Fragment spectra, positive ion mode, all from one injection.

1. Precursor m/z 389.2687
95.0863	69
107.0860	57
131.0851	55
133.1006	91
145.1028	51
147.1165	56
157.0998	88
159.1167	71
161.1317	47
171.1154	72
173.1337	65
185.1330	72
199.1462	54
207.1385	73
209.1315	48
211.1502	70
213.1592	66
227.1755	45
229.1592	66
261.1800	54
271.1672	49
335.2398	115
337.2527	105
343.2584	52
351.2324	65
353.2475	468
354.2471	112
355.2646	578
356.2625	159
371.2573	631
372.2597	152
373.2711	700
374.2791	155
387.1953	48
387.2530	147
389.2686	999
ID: Ion formula C24H37O4+; adduct and structure open. RT = 4.8 min

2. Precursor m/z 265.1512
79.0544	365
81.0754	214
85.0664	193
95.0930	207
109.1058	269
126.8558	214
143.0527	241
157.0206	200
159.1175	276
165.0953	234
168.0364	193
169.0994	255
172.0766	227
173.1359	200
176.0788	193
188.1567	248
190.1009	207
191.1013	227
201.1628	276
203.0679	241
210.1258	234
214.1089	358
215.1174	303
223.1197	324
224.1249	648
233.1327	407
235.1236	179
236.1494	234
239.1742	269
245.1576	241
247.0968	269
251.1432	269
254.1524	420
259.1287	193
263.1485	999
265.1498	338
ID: By mass alone: 79.0544 C6H7+. RT = 4.9 min

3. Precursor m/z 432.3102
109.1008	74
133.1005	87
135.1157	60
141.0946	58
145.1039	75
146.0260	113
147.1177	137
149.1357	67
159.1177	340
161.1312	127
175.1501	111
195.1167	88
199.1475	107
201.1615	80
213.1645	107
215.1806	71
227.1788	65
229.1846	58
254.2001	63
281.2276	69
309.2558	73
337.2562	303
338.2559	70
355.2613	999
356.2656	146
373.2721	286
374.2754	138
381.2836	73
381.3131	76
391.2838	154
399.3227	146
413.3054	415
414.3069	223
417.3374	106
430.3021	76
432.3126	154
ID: Ion formula C26H42NO4+; adduct and structure open. This scan alone may not settle the call. RT = 4.9 min

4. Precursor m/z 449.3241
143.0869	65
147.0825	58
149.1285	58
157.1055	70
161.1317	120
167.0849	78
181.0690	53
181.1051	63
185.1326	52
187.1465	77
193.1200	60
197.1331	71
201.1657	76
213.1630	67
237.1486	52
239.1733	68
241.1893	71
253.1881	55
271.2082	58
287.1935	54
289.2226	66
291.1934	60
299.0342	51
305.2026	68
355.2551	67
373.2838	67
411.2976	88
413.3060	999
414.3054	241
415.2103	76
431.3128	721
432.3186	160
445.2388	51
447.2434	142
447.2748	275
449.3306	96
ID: Ion formula C27H45O5+; adduct and structure open. RT = 4.9 min

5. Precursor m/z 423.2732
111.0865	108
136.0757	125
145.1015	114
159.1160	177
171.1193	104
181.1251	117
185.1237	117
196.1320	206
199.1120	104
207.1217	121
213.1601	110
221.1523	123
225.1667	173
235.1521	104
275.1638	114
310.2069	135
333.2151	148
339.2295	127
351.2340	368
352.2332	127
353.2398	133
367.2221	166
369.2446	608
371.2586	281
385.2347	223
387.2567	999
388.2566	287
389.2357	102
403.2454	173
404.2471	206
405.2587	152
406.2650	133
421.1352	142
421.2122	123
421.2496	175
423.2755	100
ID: Ion formula C24H39O6+; adduct and structure open. RT = 4.9 min

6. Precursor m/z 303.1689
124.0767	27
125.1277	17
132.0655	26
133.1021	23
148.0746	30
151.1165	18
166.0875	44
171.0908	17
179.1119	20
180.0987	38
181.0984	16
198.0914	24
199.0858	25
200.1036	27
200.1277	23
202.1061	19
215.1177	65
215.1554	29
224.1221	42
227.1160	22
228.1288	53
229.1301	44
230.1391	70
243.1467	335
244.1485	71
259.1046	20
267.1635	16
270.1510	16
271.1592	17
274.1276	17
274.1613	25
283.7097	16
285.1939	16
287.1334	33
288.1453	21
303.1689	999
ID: Ion formula C17H23N2O3+; adduct and structure open. This scan alone may not settle the call. RT = 4.9 min

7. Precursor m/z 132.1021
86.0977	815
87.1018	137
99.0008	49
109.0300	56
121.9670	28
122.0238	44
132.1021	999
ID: Ion formula C6H14NO2+; adduct and structure open. This scan alone may not settle the call. RT = 4.9 min

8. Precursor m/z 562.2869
75.0272	175	C3H7S+
143.0895	73	C8H15S+
145.1015	111	C11H13+
169.0938	58
171.1167	75	C13H15+
174.0966	57
185.1350	78	C11H21S+
199.1447	72
201.1627	101
206.0976	51
209.1319	124	C16H17+
213.1621	88
243.1767	77	C14H27OS+
319.2369	54
320.2144	50
337.2514	477	C24H33O+
380.2909	66
428.2965	939
429.3035	182	C24H45O4S+
430.2951	54	C26H40NO4+
431.3110	88
446.3072	653
447.3206	116
448.3034	83
464.3174	999
465.3169	350
466.3216	58
482.3295	778	C27H48NO4S+ (loss of SO3)
483.3320	241
484.3320	66
548.3090	51
559.2988	105
559.3425	107
560.2623	50
560.3264	89
562.2843	120	precursor
ID: Tentative composition C27H48NO7S2+. (p = 0.51). RT = 4.9 min

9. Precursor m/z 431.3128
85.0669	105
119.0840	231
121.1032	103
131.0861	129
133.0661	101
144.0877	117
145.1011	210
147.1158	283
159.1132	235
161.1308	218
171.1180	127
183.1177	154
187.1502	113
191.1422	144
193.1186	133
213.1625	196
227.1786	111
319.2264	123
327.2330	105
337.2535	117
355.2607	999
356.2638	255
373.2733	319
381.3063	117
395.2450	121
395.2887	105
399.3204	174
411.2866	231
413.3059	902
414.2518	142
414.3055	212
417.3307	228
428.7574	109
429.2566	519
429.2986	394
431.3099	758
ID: By mass alone: 145.1011 C11H13+, 131.0861 C10H11+. RT = 4.9 min

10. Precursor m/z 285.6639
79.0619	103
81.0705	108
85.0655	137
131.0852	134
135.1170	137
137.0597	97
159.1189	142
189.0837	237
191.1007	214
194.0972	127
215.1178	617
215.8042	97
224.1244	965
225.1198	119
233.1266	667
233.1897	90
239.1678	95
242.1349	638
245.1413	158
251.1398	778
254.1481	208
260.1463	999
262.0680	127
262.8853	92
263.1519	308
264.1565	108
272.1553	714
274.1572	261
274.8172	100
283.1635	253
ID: By mass alone: 85.0655 C5H9O+, 81.0705 C6H9+. RT = 5.0 min

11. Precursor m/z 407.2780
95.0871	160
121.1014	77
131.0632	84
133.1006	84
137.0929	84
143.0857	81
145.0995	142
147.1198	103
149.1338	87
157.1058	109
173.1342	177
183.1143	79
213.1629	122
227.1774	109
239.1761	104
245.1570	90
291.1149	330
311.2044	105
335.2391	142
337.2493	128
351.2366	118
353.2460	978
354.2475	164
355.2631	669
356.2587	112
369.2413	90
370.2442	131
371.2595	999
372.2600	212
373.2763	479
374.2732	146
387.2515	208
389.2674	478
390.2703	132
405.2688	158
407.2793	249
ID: Tentative composition C24H39O5+. RT = 5.0 min

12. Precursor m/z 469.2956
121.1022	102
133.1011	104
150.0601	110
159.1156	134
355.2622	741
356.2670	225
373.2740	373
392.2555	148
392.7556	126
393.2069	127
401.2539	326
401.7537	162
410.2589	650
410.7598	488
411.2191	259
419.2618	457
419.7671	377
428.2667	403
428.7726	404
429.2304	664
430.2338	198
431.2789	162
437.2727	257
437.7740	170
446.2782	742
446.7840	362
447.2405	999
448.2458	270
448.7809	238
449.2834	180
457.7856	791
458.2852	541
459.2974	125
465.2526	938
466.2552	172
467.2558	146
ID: By mass alone: 133.1011 C10H13+, 121.1022 C9H13+. RT = 5.0 min

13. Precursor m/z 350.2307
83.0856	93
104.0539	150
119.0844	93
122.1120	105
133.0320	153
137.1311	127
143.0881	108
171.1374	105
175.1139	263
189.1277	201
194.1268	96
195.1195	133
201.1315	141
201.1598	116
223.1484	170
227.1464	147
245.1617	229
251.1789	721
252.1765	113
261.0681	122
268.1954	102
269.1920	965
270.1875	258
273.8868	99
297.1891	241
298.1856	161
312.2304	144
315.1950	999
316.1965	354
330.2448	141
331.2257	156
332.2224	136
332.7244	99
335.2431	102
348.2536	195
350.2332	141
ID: Tentative composition C20H32NO4+. RT = 5.1 min

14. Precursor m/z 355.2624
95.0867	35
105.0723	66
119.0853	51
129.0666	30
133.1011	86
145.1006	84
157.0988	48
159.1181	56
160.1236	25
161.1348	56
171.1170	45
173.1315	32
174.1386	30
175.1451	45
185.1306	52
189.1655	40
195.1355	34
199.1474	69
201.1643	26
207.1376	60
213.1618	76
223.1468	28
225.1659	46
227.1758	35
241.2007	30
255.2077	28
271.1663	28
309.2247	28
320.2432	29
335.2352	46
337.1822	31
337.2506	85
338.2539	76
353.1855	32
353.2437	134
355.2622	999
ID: Ion formula C24H35O2+; adduct and structure open. RT = 5.1 min

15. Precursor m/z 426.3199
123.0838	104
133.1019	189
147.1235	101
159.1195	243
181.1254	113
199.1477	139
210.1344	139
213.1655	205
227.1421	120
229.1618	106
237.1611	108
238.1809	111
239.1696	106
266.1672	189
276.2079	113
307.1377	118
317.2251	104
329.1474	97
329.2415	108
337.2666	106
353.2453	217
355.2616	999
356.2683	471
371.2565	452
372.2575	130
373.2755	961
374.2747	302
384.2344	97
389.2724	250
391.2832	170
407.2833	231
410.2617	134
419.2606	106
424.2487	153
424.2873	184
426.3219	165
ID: [M+NH4]+ of C24H40O5; a weak lead is cholic acid, CC(CCC(=O)O)C1CCC2C3C(O)CC4CC(O)CCC4(C)C3CC(O)C12C or something close to it. RT = 5.3 min

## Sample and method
Organism or sample type: Mus musculus
Mass spectrometer: maXis
Preparation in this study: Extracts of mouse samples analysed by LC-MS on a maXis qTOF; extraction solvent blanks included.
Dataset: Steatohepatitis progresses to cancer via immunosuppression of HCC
